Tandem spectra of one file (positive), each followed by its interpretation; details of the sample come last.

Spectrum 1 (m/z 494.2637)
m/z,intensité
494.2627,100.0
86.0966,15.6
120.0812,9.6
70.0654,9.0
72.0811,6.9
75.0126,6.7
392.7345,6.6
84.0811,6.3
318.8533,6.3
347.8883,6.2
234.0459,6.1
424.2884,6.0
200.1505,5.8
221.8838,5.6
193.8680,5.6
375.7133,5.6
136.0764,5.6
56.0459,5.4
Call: Ion formula C26H37N3NaO5+; adduct and structure open. Another ion of the same compound would help confirm this. Eluted at 159 s.

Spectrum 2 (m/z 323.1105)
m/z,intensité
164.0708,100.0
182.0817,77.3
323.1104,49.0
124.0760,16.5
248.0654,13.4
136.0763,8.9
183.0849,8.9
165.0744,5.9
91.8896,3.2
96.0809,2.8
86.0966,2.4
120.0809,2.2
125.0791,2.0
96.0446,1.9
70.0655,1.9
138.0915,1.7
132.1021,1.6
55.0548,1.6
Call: Small ions: 136.0763 C8H10NO+, 124.0760 C7H10NO+. Eluted at 160 s.

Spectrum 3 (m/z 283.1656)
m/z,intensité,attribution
164.0707,100.0,C9H10NO2+
238.1079,24.4,C12H16NO4+ loss of C2H7N
130.0654,19.0,C9H8N+
165.0741,12.8,
89.0598,8.9,
182.0821,8.3,C9H12NO3+
81.0337,8.3,C5H5O+
220.0978,8.0,C12H14NO3+ loss of C2H9NO
268.0980,7.7,
239.1108,6.5,
135.1173,5.8,C10H15+
177.0911,5.7,C11H13O2+
91.8897,5.7,
122.0604,5.3,C7H8NO+
95.0857,5.1,C7H11+
109.1015,4.7,C8H13+
180.0809,4.6,C13H10N+
95.0493,4.4,C6H7O+
Call: Tentative composition C14H23N2O4+. Confidence 0.84. Eluted at 166 s.

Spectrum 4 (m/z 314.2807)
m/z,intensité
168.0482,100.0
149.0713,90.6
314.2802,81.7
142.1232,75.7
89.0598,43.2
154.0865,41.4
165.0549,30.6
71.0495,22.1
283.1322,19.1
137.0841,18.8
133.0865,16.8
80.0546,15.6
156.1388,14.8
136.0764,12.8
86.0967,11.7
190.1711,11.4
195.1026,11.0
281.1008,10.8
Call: Small ions: 156.1388 C9H18NO+, 142.1232 C8H16NO+, 89.0598 C4H9O2+, 86.0967 C5H12N+, 71.0495 C4H7O+. Eluted at 166 s.

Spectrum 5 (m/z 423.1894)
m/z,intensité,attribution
423.1897,100.0,precursor
378.1557,19.0,C20H23N2NaO4+•
121.0650,9.7,C8H9O+
86.0966,7.6,C5H12N+
95.0492,7.2,C6H7O+
109.0650,4.6,C7H9O+
379.1586,4.3,
120.0810,3.2,C8H10N+
84.0810,3.0,C5H10N+
69.0339,2.7,C4H5O+
133.0650,2.6,C9H9O+
70.0655,2.4,C4H8N+
360.1435,2.4,
310.3246,2.2,
91.8887,2.2,
137.0602,2.1,C8H9O2+
107.0490,2.0,C7H7O+
216.9195,1.9,
Call: Likely formula C22H28N2O5 ([M+Na]+, ion C22H28N2NaO5+). Another ion of the same compound would help confirm this. Confidence 0.81. Eluted at 169 s.

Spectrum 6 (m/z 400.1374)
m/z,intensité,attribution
400.1367,100.0,precursor
86.0966,29.7,C5H12N+
111.0443,20.9,C6H7O2+
72.0811,19.4,C4H10N+
129.0548,18.3,C6H9O3+
220.1337,14.3,C13H18NO2+
236.1282,11.4,C13H18NO3+
285.1126,9.6,C17H17O4+
71.0858,9.6,C5H11+
101.0599,9.4,C5H9O2+
303.1228,9.2,C17H19O5+ loss of C2H4NNaO2
165.0549,9.0,C9H9O3+
143.1185,7.9,
147.0655,7.4,C6H11O4+
237.1595,6.6,
253.1544,6.1,
107.0493,5.8,C7H7O+
231.1702,5.7,
Call: Tentative composition C19H23NNaO7+. Another ion of the same compound would help confirm this. Confidence 0.88. Eluted at 171 s.

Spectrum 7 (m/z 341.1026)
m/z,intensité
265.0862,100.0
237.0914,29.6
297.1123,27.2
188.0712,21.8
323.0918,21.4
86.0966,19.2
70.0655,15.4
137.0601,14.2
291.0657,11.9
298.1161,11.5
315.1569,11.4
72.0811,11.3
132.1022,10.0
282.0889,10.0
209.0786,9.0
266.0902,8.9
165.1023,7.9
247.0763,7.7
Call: Neutral losses: H2O to 323.0918, CO2 to 297.1123. Small ions: 165.1023 C9H13N2O+, 137.0601 C8H9O2+, 132.1022 C6H14NO2+, 86.0966 C5H12N+, 72.0811 C4H10N+, 70.0655 C4H8N+. Eluted at 173 s.

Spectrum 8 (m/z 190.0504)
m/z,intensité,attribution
162.0551,100.0,C9H8NO2+ loss of CO
190.0504,96.7,precursor
128.0195,42.6,
119.0494,18.8,C8H7O+ loss of C2HNO2
163.0585,11.1,
105.9632,10.0,
129.0914,6.2,
100.0758,5.5,
91.8887,5.1,
137.1333,5.1,
146.0302,5.1,
112.0756,4.4,
53.9258,3.9,
56.0700,3.6,
Call: Tentative composition C10H8NO3+. Another ion of the same compound would help confirm this. Confidence 0.52. Eluted at 180 s.

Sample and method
Sample origin: Homo sapiens
MS platform: Q Exactive
Preparation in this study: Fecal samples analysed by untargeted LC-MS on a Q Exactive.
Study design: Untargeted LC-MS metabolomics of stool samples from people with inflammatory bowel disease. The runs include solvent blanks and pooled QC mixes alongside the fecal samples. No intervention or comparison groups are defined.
Clinical group: inflammatory bowel disease
Material: feces
Title: IBD Stool Samples Metabolomics
Accession: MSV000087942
